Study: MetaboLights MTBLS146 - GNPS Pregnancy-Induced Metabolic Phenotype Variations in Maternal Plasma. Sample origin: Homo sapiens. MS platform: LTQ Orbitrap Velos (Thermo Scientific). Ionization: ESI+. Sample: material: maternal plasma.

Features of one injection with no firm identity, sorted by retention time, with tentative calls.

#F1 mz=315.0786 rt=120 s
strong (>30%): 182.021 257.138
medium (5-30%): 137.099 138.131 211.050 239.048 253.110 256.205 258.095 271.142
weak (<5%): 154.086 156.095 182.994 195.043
Composition C10H16N2NaO8+; not identified further. This scan alone may not settle the call. Much of the strong signal is not assigned to this ion.

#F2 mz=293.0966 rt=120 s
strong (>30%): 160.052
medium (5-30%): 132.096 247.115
Composition C10H17N2O8+; not identified further. This scan alone may not settle the call.

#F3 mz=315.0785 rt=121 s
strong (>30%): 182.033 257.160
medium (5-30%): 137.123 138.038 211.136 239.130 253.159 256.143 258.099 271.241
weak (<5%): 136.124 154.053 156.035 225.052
Best ion formula, uncertain: C10H16N2NaO8+. This scan alone may not settle the call. Much of the strong signal is not assigned to this ion.
